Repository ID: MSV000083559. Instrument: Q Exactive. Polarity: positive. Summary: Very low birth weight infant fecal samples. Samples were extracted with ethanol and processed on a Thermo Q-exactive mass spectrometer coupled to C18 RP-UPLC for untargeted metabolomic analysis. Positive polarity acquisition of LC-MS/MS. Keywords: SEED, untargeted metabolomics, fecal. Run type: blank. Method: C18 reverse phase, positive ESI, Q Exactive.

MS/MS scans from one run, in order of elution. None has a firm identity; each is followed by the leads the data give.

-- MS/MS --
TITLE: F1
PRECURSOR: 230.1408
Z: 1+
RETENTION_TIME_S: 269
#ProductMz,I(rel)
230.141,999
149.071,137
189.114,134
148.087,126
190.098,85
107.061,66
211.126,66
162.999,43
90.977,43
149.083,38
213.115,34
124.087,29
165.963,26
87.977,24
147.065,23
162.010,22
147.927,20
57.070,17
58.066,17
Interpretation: Best ion formula, uncertain: C12H16N5+.

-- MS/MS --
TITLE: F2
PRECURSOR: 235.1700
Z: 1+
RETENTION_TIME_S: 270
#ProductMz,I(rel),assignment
235.170,999,C15H23O2+ precursor
179.107,261,C11H15O2+ (loss of C4H8)
57.070,177,C4H9+ (loss of C11H14O2)
152.947,38,
177.054,33,
180.110,31,
107.967,27,
80.948,20,
191.045,18,
103.044,18,
73.029,17,C3H5O2+ (loss of C12H18)
68.999,17,
Interpretation: Ion C15H23O2+, likely [M+H]+ of C15H22O2; structure open. This scan alone may not settle the call.
Structure candidates for C15H22O2 [M+H]+, most likely first: 3,5-Ditert-butyl-4-hydroxybenzaldehyde, CC(C)(C)c1cc(C=O)cc(C(C)(C)C)c1O: 27%; 3,5-Di-tert-butylsalicylaldehyde, CC(C)(C)c1cc(C=O)c(O)c(C(C)(C)C)c1: 4%; 6-tert-butyl-2,2-dimethyl-3,4-dihydrochromen-7-ol, CC1(C)CCc2cc(C(C)(C)C)c(O)cc2O1: 3%; none of these: 66%

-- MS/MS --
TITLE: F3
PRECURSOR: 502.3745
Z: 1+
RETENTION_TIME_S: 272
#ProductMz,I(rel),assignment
89.060,999,
133.086,599,
71.086,443,C5H11+
121.065,423,C8H9O+
165.092,323,C10H13O2+
291.232,253,
359.209,251,C18H31O7+ (loss of C9H21N)
85.101,238,C6H13+
247.206,235,C17H27O+
57.070,146,C4H9+
177.112,135,
147.080,118,C10H11O+
485.346,72,C27H49O7+ (loss of NH3)
209.117,47,C12H17O3+
90.977,46,
122.068,40,
149.096,40,
87.044,39,
80.948,35,
90.063,34,
210.119,33,
119.050,31,
268.896,31,
173.970,30,
323.755,30,
292.233,30,
80.984,30,
486.356,29,
Interpretation: [M+NH4]+ of C27H48O7; a weak lead is CCCCCCCCCc1ccc(OCCOCCOCCOCCOCCOCCO)cc1 or something close to it. Likely class: Benzene and substituted derivatives.
Structure candidates for C27H48O7 [M+NH4]+, most likely first: CCCCCCC(C)(C)c1ccc(OCCOCCOCCOCCOCCOCCO)cc1: 21%; CCCCCCCCCc1ccc(OCCOCCOCCOCCOCCOCCO)cc1: 14%; none of these: 65%

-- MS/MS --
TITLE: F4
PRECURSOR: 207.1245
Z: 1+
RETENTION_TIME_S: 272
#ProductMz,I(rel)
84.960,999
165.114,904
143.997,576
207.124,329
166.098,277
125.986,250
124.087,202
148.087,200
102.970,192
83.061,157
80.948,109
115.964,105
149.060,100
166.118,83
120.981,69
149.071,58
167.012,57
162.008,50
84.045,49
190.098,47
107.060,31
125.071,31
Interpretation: The ion is C10H15N4O+. Some main peaks are unassigned, so the spectrum may be mixed.

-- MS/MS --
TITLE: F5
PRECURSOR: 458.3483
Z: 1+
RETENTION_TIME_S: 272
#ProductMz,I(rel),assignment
89.060,999,
315.180,810,C16H27O6+ (loss of C9H21N)
133.086,703,
121.065,651,C8H9O+
165.091,438,C10H13O2+
71.086,403,C5H11+
85.101,273,C6H13+
57.070,210,C4H9+
291.231,182,
441.320,165,C25H45O6+ (loss of NH3)
247.205,163,C17H27O+
209.118,153,C12H17O3+
316.183,124,
177.112,110,
147.080,100,C10H11O+
149.096,43,C10H13O+
447.350,41,
128.954,36,
271.153,35,
87.044,33,
93.070,33,
134.090,31,
122.068,31,
90.977,27,
304.692,27,
119.086,27,
277.709,27,
125.894,24,
Interpretation: [M+NH4]+ of C25H44O6; a weak lead is CCCCCCCCCc1ccc(OCCOCCOCCOCCOCCO)cc1 or something close to it. Likely class: Benzene and substituted derivatives.
Structure candidates for C25H44O6 [M+NH4]+, most likely first: CCCCCCC(C)(C)c1ccc(OCCOCCOCCOCCOCCO)cc1: 28%; CCCCCCCCCc1ccc(OCCOCCOCCOCCOCCO)cc1: 14%; none of these: 58%

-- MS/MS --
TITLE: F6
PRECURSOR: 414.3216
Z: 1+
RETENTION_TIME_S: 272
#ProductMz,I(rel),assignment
271.154,999,C14H23O5+ (loss of C9H21N)
89.060,799,
121.065,557,C8H9O+
71.086,455,C5H11+
165.091,420,C10H13O2+
133.086,402,
85.101,257,C6H13+
119.086,254,C9H11+
57.070,170,C4H9+
272.158,116,
87.044,105,C4H7O2+
209.118,93,C12H17O3+
90.977,89,
177.112,84,
397.296,83,C23H41O5+ (loss of NH3)
93.070,39,
147.081,37,
247.207,37,
82.945,35,
166.095,33,
80.948,31,
183.102,31,
64.978,30,
345.236,28,
291.231,26,
227.128,26,
122.068,23,
220.933,21,
Interpretation: [M+NH4]+ of C23H40O5; a weak lead is nonoxynol 4, CCCCCCCCCc1ccc(OCCOCCOCCOCCO)cc1 or something close to it.
Structure candidates for C23H40O5 [M+NH4]+, most likely first: CCCCCCC(C)(C)c1ccc(OCCOCCOCCOCCO)cc1: 30%; nonoxynol 4, CCCCCCCCCc1ccc(OCCOCCOCCOCCO)cc1: 19%; none of these: 51%

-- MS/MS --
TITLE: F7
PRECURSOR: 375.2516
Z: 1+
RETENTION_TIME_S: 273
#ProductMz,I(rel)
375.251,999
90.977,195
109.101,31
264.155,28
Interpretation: Best ion formula, uncertain: C23H35O4+. May be an in-source fragment.

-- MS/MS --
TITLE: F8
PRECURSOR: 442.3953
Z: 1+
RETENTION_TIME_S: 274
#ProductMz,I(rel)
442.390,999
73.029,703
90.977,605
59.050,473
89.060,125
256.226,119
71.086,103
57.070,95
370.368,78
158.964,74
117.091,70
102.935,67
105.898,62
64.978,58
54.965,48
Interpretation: Fragments with one fitting formula: 89.060 C4H9O2+, 73.029 C3H5O2+, 71.086 C5H11+, 59.050 C3H7O+, 57.070 C4H9+. Formula: undetermined. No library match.

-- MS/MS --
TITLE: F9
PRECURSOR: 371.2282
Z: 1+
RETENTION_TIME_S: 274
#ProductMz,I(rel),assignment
89.060,999,C4H9O2+
133.086,640,C6H13O3+
227.128,207,
90.977,157,
165.091,135,C10H13O2+
121.064,132,C8H9O+
177.113,119,C8H17O4+ (loss of C8H18O5)
71.086,118,C5H11+
73.029,101,C3H5O2+
124.087,99,
57.070,75,C4H9+
85.101,46,C6H13+
80.948,44,
90.063,32,
228.132,32,
327.201,32,
87.044,28,
184.074,24,
107.071,20,
Interpretation: Likely Octaethylene glycol, OCCOCCOCCOCCOCCOCCOCCOCCO or a close isomer (C16H34O9, [M+H]+). Likely class: Organooxygen compounds.
Structure candidates for C16H34O9 [M+H]+, most likely first: Octaethylene glycol, OCCOCCOCCOCCOCCOCCOCCOCCO: 40%; none of these: 60%

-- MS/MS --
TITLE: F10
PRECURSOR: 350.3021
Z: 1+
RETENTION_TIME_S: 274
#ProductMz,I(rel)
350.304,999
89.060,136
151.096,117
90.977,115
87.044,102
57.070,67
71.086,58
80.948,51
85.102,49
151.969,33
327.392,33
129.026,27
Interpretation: Fragments with one fitting formula: 89.060 C4H9O2+, 87.044 C4H7O2+, 85.102 C6H13+, 71.086 C5H11+, 57.070 C4H9+. Formula: undetermined. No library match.

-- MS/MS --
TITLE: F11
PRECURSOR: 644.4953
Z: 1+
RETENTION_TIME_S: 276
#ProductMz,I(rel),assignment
89.060,999,C4H9O2+
133.086,526,C6H13O3+
71.086,373,C5H11+
57.070,281,C4H9+
85.101,170,C6H13+
177.112,100,C8H17O4+
87.044,70,C4H7O2+
336.935,57,
80.948,56,
64.978,43,
469.888,41,
Interpretation: [M+NH4]+ of C32H66O11; a weak lead is CCCCCCCCCCCCOCCOCCOCCOCCOCCOCCOCCOCCOCCOCCO or something close to it. Likely class: Organooxygen compounds.
Structure candidates for C32H66O11 [M+NH4]+, most likely first: CCCCCCCCCCCCOCCOCCOCCOCCOCCOCCOCCOCCOCCOCCO: 52%; none of these: 48%

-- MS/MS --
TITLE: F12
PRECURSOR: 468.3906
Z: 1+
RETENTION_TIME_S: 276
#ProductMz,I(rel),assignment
89.060,999,
133.086,517,
283.175,474,C12H27O7+ (loss of C12H27N)
140.068,96,
177.112,93,
128.953,89,
64.978,86,
85.101,80,C6H13+
80.948,79,
71.086,68,C5H11+
346.213,67,
134.091,61,
57.070,58,C4H9+
214.155,57,
Interpretation: Ion C24H54NO7+, likely [M+NH4]+ of C24H50O7; structure open. Likely class: Organooxygen compounds.
Structure candidates for C24H50O7 [M+NH4]+, most likely first: Hexaethylene glycol monododecyl ether, CCCCCCCCCCCCOCCOCCOCCOCCOCCOCCO: 14%; CCCCCCCCCCC(C)OCCOCCOCCOCCOCCOCCO (in silico): 10%; CC(C)CC(C)CC(CC(C)C)OCCOCCOCCOCCOCCOCCO: 5%; none of these: 71%

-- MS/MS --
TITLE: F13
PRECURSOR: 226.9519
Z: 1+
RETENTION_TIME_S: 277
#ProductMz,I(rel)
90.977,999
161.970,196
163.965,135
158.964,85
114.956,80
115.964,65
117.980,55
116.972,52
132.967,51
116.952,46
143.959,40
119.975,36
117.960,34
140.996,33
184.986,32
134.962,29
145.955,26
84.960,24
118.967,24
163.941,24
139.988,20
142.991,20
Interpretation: Reads as inorganic or metal-containing ion.

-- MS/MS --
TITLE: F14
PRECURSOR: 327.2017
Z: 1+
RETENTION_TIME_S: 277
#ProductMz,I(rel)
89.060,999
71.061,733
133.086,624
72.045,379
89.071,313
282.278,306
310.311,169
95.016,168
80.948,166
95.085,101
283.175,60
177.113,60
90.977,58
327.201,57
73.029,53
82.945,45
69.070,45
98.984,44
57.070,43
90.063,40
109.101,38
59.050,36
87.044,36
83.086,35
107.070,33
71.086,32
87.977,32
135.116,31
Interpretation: [M+H]+ of C14H30O8; a weak lead is heptaethylene glycol, OCCOCCOCCOCCOCCOCCOCCO or something close to it. Some main peaks are unassigned, so the spectrum may be mixed.

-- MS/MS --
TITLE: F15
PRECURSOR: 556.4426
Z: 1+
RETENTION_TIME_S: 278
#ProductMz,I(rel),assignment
89.060,999,C4H9O2+
133.086,516,C6H13O3+
57.070,274,C4H9+
71.086,234,C5H11+
85.101,186,C6H13+
177.112,127,C8H17O4+
87.044,123,C4H7O2+
73.065,58,C4H9O+
90.977,56,
216.922,55,
80.948,55,
447.347,51,
99.117,49,C7H15+
59.050,48,C3H7O+
117.091,47,C6H13O2+
371.227,39,
257.248,26,
539.414,24,
Interpretation: Likely Octaethylene glycol monododecyl ether, CCCCCCCCCCCCOCCOCCOCCOCCOCCOCCOCCOCCO or a close isomer (C28H58O9, [M+NH4]+).
Structure candidates for C28H58O9 [M+NH4]+, most likely first: Octaethylene glycol monododecyl ether, CCCCCCCCCCCCOCCOCCOCCOCCOCCOCCOCCOCCO: 73%; none of these: 27%

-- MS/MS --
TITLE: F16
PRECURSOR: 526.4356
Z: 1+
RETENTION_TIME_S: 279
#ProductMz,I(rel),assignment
89.060,999,
133.086,599,
71.086,490,C5H11+
57.070,360,C4H9+
85.101,264,C6H13+
327.200,170,C14H31O8+ (loss of C13H29N)
177.112,168,
103.039,56,C4H7O3+
59.050,54,C3H7O+
128.953,52,
509.403,47,C27H57O8+ (loss of NH3)
117.091,47,C6H13O2+
69.070,43,C5H9+
224.105,38,
132.833,38,
277.933,38,
88.039,35,
Interpretation: [M+NH4]+ of C27H56O8; a weak lead is CCCCCCCCCCCCCOCCOCCOCCOCCOCCOCCOCCO or something close to it. Likely class: Organooxygen compounds.
Structure candidates for C27H56O8 [M+NH4]+, most likely first: CCCCCCCCCCCCCOCCOCCOCCOCCOCCOCCOCCO: 70%; CC(C)CCCCCCCCCCOCCOCCOCCOCCOCCOCCOCCO: 4%; none of these: 26%

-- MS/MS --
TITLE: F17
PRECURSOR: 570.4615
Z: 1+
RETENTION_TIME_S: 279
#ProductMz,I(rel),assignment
89.060,999,C4H9O2+
133.086,663,C6H13O3+
71.086,343,C5H11+
57.070,338,C4H9+
85.101,249,C6H13+
177.112,146,C8H17O4+
371.230,125,C16H35O9+ (loss of C13H29N)
545.799,42,
90.977,41,
64.978,36,
128.954,34,
87.044,33,
182.914,32,
99.117,31,
58.947,30,
197.218,30,
Interpretation: [M+NH4]+ of C29H60O9; a weak lead is CCCCCCCCCCCCCOCCOCCOCCOCCOCCOCCOCCOCCO or something close to it. Likely class: Organooxygen compounds.
Structure candidates for C29H60O9 [M+NH4]+, most likely first: CCCCCCCCCCCCCOCCOCCOCCOCCOCCOCCOCCOCCO: 55%; CC(C)CCCCCCCCCCOCCOCCOCCOCCOCCOCCOCCOCCO: 5%; CCCCCCCCCCCC(C)OCCOCCOCCOCCOCCOCCOCCOCCO: 4%; none of these: 36%

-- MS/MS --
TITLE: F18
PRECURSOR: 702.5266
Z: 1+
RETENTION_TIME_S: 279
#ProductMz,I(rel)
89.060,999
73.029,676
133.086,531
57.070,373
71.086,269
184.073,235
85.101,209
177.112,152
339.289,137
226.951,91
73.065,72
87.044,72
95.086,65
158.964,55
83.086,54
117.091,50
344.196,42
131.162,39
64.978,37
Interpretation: Fragments with one fitting formula: 95.086 C7H11+, 89.060 C4H9O2+, 87.044 C4H7O2+, 85.101 C6H13+, 83.086 C6H11+, 73.029 C3H5O2+, 71.086 C5H11+, 57.070 C4H9+. Formula: undetermined. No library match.

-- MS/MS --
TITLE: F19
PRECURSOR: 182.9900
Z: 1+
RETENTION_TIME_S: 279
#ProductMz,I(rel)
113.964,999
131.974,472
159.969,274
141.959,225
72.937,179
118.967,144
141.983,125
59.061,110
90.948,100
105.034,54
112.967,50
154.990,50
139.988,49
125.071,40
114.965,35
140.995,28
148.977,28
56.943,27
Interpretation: Reads as inorganic or metal-containing ion.
